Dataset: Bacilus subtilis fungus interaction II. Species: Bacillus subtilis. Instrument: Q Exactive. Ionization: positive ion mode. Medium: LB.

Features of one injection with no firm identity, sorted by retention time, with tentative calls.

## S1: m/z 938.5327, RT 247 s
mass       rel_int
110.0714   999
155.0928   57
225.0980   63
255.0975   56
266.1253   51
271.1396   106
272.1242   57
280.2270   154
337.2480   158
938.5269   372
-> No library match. Formula: undetermined. Low-mass fragments fit 155.0928 C6H11N4O+, 110.0714 C5H8N3+. Commonly read as 110.0714 (histidine immonium), though other structures fit.

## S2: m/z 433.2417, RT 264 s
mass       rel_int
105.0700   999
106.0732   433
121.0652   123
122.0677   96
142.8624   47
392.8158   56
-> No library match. Formula: undetermined. Low-mass fragments fit 121.0652 C8H9O+, 105.0700 C8H9+.

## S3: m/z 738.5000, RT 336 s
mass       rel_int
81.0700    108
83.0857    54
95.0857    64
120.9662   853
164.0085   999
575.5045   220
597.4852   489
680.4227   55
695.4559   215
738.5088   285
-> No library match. Formula: undetermined. Low-mass fragments fit 95.0857 C7H11+, 83.0857 C6H11+, 81.0700 C6H9+.

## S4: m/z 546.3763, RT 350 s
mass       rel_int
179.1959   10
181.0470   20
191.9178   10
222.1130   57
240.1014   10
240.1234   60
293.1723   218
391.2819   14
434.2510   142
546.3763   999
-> Ion formula probably C30H53NNaO6+. This ion alone may not settle the call. (p = 0.72).
Assigned peaks: m/z 181.0470 C7H10NaO4+; m/z 222.1130 C12H16NO3+; m/z 240.1014 C15H14NO2+; m/z 240.1234 C12H18NO4+; m/z 293.1723 C15H26NaO4+; m/z 391.2819 C22H40NaO4+; m/z 434.2510 C22H37NNaO6+; m/z 546.3763 precursor

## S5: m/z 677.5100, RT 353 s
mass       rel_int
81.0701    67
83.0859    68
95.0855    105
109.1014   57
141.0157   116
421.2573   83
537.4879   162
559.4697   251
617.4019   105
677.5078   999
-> Ion formula probably C37H70N2NaO7+. (p = 0.51).
Assigned peaks: m/z 81.0701 C6H9+; m/z 83.0859 C6H11+; m/z 95.0855 C7H11+; m/z 109.1014 C8H13+; m/z 141.0157 C4H6NaO4+; m/z 421.2573 C22H38NaO6+; m/z 677.5078 precursor

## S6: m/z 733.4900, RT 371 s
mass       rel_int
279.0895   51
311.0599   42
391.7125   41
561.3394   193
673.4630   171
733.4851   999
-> Ion formula probably C37H73NaO10P+. What was isolated is the M+2 isotope of that ion.

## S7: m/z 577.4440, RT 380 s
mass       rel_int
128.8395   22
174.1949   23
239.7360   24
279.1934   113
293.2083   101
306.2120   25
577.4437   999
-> Ion formula probably C33H62NaO6+.
Assigned peaks: m/z 279.1934 C15H28NaO3+; m/z 293.2083 C16H30NaO3+; m/z 577.4437 precursor

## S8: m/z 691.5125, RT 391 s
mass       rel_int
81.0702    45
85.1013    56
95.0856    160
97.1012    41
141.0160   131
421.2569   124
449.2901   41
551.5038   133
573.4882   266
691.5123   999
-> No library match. Formula: undetermined. Low-mass fragments fit 97.1012 C7H13+, 95.0856 C7H11+, 85.1013 C6H13+, 81.0702 C6H9+.

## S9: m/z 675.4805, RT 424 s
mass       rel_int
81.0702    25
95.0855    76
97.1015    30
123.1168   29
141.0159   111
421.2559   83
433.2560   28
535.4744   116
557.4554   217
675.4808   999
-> Ion formula probably C38H68NaO8+.
Assigned peaks: m/z 81.0702 C6H9+; m/z 95.0855 C7H11+; m/z 97.1015 C7H13+; m/z 123.1168 C9H15+; m/z 141.0159 C4H6NaO4+; m/z 421.2559 C22H38NaO6+; m/z 433.2560 C23H38NaO6+; m/z 535.4744 C34H63O4+; m/z 675.4808 precursor

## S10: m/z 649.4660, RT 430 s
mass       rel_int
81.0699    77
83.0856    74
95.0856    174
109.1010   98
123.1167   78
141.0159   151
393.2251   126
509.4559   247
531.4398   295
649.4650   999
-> Ion formula probably C36H66NaO8+.
Assigned peaks: m/z 81.0699 C6H9+; m/z 83.0856 C6H11+; m/z 95.0856 C7H11+; m/z 109.1010 C8H13+; m/z 123.1167 C9H15+; m/z 141.0159 C4H6NaO4+; m/z 393.2251 C20H34NaO6+; m/z 649.4650 precursor

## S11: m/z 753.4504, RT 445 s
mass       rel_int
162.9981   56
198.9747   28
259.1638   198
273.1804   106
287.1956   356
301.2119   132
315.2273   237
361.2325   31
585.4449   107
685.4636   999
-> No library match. Ranked ion formulas (unconfirmed): C37H66N2NaO12+ 0.09.

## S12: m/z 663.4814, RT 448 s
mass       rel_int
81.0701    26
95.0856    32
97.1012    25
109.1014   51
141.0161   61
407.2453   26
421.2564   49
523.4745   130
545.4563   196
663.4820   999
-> Ion formula probably C37H68NaO8+.
Assigned peaks: m/z 81.0701 C6H9+; m/z 95.0856 C7H11+; m/z 97.1012 C7H13+; m/z 109.1014 C8H13+; m/z 141.0161 C4H6NaO4+; m/z 421.2564 C22H38NaO6+; m/z 523.4745 C33H63O4+; m/z 663.4820 precursor

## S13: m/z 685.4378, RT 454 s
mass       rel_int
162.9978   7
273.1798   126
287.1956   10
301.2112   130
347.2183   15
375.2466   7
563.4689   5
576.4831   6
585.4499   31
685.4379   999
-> Ion formula C42H63NaO4P+; adduct and structure open. This ion alone may not settle the call.

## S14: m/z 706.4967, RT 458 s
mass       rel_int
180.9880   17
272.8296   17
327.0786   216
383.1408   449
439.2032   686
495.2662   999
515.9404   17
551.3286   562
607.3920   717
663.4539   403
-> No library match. Ranked ion formulas (unconfirmed): C44H69NO4P+ 0.19.
